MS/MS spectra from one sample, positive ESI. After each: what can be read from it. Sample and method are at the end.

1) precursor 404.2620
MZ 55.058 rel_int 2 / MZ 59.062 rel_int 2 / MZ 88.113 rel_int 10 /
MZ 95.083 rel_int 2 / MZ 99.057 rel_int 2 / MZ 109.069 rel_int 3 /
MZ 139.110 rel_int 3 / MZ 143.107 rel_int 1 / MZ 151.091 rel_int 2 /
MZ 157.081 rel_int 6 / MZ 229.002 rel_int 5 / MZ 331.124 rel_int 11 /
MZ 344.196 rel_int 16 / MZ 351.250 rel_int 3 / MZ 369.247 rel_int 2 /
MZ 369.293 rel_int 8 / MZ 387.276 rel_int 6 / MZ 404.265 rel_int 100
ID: Small ions: 99.057 C4H7N2O+, 88.113 C5H14N+. Retention time: 58 s.

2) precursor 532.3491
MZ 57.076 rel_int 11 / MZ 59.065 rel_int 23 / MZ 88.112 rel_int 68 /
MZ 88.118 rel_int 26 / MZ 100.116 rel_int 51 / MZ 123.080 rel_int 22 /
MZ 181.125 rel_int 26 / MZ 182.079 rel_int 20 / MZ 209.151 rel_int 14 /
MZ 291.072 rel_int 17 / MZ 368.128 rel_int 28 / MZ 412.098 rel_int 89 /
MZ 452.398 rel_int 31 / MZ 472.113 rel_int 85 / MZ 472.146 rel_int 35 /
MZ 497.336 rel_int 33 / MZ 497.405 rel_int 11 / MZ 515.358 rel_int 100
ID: Small ions: 88.112 C5H14N+. Retention time: 51 s.

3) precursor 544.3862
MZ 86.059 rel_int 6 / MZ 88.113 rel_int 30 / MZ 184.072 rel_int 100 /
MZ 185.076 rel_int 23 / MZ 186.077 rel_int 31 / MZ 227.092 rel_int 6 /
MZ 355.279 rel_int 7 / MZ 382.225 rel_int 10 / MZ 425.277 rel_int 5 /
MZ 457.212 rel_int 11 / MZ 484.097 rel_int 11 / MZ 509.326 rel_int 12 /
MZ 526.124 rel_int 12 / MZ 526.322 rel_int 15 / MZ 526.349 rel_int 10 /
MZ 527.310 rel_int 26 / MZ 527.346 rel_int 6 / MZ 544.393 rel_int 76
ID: Small ions: 88.113 C5H14N+. Retention time: 51 s.

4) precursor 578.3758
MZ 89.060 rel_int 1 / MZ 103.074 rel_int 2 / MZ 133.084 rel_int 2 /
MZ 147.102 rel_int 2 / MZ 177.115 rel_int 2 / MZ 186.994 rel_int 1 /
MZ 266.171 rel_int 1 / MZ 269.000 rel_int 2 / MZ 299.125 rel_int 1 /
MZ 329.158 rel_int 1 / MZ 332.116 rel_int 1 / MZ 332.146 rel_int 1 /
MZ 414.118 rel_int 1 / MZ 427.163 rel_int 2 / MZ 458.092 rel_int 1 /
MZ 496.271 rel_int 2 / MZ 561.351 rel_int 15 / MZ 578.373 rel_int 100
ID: Mass differences fit NH3 to 561.351. Small ions: 89.060 C4H9O2+. Retention time: 22 s.

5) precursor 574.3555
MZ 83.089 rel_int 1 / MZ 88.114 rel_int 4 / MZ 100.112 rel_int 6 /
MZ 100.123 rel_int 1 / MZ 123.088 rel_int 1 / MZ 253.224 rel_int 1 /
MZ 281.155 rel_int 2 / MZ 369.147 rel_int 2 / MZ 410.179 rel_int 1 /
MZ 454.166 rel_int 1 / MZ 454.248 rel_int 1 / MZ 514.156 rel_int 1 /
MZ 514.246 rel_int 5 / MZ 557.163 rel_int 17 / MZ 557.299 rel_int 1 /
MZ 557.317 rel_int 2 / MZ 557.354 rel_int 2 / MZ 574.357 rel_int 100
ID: Small ions: 100.112 C6H14N+, 88.114 C5H14N+. Retention time: 43 s.

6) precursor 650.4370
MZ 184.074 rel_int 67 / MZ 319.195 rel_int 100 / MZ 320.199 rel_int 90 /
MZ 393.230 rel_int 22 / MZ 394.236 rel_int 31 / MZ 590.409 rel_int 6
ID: Ion C33H65NO9P+, likely [M+H]+ of C33H64NO9P; structure open. Class: Glycerophospholipids. Estimated probability 0.85. Retention time: 134 s.
Peak assignments: 184.074 C5H15NO4P+; 319.195 C22H25NO+•; 320.199 C15H31NO4P+; 394.236 C18H37NO6P+

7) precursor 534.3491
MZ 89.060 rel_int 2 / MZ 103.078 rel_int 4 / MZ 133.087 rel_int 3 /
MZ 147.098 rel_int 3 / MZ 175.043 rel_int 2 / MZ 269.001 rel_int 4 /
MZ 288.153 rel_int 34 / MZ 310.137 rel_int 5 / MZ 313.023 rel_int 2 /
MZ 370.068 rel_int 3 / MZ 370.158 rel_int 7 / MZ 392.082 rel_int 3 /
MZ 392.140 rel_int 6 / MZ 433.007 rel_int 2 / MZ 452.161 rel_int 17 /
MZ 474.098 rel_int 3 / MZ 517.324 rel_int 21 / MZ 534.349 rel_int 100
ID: Mass differences fit NH3 to 517.324. Small ions: 133.087 C6H13O3+, 89.060 C4H9O2+. Retention time: 21 s.

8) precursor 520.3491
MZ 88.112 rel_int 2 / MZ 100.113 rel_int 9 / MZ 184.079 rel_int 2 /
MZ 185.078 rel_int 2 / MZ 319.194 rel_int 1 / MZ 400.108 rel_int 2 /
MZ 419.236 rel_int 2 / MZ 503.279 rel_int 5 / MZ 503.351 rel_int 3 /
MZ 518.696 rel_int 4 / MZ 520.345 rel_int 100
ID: Small ions: 100.113 C6H14N+, 88.112 C5H14N+. Retention time: 53 s.

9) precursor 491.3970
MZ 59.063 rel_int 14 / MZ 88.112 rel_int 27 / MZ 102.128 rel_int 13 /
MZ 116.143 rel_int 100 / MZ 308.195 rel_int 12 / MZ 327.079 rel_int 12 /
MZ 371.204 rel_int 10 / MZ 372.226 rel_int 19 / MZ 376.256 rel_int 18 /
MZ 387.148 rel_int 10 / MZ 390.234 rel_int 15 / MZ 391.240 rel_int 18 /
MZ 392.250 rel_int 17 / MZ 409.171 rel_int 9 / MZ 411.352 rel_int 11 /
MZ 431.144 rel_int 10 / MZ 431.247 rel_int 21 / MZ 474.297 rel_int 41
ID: Small ions: 116.143 C7H18N+, 102.128 C6H16N+, 88.112 C5H14N+. Retention time: 37 s.

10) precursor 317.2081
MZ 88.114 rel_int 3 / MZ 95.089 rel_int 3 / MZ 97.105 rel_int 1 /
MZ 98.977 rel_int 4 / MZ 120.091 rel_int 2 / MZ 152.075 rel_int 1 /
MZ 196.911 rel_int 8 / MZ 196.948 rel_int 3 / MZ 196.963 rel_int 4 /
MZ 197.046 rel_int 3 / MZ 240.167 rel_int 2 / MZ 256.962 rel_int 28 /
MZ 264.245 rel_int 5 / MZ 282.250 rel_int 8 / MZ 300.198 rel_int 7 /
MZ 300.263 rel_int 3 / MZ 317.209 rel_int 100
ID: The ion is C18H30NaO3+. Another ion of the same compound would help confirm this. Retention time: 41 s.

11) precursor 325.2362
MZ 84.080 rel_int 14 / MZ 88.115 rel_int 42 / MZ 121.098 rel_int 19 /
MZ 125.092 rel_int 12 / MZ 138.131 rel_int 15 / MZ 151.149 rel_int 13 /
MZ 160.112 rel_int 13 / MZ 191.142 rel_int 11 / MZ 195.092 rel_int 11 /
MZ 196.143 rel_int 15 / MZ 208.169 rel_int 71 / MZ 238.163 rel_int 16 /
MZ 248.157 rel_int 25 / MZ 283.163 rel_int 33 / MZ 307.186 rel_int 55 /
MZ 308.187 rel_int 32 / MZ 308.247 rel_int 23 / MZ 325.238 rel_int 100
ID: Small ions: 151.149 C11H19+, 84.080 C5H10N+. Often a marker: 84.080 (lysine or pipecolate immonium); isomers are possible. Retention time: 44 s.

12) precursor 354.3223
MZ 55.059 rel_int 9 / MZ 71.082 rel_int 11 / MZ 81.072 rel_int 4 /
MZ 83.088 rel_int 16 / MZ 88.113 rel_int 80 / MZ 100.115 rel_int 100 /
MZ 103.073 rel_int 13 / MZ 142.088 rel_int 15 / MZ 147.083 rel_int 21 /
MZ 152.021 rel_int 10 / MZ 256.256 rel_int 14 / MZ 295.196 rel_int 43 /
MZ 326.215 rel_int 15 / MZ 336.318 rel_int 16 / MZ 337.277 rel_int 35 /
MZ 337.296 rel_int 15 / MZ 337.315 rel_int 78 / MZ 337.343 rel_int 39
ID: Mass differences fit NH3 to 337.296. Small ions: 88.113 C5H14N+. Retention time: 121 s.

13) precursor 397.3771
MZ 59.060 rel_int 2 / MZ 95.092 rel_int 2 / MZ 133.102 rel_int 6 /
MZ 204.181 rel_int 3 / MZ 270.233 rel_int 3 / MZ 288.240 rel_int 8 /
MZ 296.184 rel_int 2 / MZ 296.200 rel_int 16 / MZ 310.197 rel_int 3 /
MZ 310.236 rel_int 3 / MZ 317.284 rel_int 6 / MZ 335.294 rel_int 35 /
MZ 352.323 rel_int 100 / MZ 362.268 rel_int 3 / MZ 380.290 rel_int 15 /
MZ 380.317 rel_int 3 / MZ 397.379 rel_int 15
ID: Mass differences fit C2H7N to 352.323. Small ions: 133.102 C10H13+. Candidate ion formulas, none certain: C24H49N2O2+ (score 0.08, explains 30%). Retention time: 121 s.

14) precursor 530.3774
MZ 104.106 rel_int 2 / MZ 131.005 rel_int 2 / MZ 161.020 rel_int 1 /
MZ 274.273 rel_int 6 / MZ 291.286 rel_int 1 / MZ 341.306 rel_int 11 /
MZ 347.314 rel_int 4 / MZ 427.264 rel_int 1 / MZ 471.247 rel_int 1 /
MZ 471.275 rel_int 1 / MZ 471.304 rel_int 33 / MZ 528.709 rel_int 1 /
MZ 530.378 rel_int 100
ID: Mass differences fit C3H9N to 471.304. Small ions: 104.106 C5H14NO+. Retention time: 134 s.

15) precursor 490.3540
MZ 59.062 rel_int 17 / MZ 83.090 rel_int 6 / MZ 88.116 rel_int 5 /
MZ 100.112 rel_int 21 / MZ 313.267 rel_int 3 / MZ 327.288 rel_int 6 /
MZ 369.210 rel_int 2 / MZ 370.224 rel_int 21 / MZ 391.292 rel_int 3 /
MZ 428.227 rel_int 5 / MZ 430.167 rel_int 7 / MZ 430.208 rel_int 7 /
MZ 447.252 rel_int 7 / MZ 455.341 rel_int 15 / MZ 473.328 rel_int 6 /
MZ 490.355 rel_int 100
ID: Mass differences fit NH3 to 473.328. Small ions: 100.112 C6H14N+. Retention time: 116 s.

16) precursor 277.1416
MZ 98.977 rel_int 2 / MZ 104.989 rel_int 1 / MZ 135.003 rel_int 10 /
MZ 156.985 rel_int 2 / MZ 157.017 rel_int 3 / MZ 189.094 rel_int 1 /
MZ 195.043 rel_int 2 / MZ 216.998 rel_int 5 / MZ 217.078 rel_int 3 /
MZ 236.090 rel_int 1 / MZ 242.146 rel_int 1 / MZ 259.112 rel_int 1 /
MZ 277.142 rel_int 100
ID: Ion formula probably C14H22NaO4+. Another ion of the same compound would help confirm this. Retention time: 21 s.

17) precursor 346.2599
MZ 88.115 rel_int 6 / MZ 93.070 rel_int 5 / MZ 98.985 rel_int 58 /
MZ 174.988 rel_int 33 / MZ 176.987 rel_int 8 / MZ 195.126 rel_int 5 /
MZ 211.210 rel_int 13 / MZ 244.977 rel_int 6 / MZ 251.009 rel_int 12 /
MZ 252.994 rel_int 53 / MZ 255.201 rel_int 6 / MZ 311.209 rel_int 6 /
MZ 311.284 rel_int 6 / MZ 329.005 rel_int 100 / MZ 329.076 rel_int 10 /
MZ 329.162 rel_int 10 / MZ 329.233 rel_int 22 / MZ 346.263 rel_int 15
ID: Mass differences fit NH3 to 329.233. Small ions: 93.070 C7H9+. Retention time: 58 s.

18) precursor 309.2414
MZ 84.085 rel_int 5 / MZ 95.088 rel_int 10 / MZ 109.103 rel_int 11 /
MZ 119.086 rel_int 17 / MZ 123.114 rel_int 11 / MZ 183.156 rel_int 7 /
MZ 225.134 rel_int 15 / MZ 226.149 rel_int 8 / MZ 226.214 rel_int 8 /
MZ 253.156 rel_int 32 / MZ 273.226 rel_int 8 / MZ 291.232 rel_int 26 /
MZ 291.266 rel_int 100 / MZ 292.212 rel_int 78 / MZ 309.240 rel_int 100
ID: Mass differences fit H2O to 291.232. Small ions: 119.086 C9H11+. Retention time: 62 s.

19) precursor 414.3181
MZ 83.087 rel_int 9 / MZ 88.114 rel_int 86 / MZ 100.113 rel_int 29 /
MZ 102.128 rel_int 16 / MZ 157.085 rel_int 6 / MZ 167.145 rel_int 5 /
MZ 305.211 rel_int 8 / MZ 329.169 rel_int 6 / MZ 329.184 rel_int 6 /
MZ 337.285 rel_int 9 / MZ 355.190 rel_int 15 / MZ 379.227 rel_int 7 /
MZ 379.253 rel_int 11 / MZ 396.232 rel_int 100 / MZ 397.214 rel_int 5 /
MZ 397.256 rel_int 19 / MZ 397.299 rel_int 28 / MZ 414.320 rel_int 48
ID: Small ions: 102.128 C6H16N+, 100.113 C6H14N+. Retention time: 42 s.

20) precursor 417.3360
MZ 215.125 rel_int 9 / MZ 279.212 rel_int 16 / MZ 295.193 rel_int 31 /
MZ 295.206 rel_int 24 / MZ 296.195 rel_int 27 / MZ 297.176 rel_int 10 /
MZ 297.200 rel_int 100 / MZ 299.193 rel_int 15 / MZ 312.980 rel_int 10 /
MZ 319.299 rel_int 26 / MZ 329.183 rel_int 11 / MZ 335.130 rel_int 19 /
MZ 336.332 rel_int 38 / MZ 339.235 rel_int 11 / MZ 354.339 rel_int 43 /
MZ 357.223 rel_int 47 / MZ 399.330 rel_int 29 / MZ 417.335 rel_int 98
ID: Ion C27H45O3+, likely [M+H]+ of C27H44O3; structure open. Much of the strong signal is not assigned to this ion. Retention time: 127 s.

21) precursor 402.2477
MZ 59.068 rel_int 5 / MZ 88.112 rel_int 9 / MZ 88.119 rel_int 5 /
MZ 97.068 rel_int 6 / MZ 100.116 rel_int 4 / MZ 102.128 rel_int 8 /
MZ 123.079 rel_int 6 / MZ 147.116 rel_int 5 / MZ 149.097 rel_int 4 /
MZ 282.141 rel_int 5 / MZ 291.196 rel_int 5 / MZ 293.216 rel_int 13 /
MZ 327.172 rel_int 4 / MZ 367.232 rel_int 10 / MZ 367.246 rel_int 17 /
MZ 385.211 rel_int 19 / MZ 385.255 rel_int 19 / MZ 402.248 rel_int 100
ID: Small ions: 102.128 C6H16N+, 88.112 C5H14N+. Retention time: 34 s.

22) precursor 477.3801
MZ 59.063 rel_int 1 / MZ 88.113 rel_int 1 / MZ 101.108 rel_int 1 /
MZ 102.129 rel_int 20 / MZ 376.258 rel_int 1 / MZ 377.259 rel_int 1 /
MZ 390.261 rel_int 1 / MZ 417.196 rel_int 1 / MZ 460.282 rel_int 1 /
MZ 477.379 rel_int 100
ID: Small ions: 102.129 C6H16N+, 88.113 C5H14N+. Retention time: 43 s.

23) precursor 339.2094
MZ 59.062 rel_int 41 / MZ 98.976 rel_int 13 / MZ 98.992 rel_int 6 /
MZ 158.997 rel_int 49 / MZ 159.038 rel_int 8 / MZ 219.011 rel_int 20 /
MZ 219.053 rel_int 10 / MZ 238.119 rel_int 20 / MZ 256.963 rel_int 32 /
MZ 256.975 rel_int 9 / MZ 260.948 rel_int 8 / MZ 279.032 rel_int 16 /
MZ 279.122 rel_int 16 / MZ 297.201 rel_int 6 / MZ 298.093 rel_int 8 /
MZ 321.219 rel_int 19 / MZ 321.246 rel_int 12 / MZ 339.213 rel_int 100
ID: Mass differences fit C2H2O to 297.201. Retention time: 52 s.

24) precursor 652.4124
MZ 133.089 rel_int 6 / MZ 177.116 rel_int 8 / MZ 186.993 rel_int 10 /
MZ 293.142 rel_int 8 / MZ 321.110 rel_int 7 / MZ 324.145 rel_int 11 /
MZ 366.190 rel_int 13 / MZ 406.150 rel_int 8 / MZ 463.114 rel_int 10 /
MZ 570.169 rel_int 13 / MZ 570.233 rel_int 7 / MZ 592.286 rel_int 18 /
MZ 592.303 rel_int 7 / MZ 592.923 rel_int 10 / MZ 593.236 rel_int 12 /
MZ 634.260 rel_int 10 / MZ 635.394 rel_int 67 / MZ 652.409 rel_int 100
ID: Ion formula probably C28H62NO15+. The call may need more than this one scan. Retention time: 22 s.

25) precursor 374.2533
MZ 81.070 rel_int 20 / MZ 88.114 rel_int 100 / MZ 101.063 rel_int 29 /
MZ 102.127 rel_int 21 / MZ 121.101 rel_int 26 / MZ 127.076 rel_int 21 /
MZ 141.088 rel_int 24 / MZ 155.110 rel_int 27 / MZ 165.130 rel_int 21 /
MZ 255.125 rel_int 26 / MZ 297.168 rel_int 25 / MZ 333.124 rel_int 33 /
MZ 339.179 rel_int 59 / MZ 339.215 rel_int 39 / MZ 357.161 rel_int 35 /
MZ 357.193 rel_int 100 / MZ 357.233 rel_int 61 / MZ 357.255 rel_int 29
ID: Small ions: 121.101 C9H13+, 102.127 C6H16N+, 81.070 C6H9+. Retention time: 29 s.

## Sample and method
Organism: Mus musculus
Study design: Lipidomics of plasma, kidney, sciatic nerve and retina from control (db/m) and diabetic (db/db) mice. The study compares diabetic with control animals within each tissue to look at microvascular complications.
Material: plasma
Health: control
Genotype: db/m
Enos background: +/+
Title: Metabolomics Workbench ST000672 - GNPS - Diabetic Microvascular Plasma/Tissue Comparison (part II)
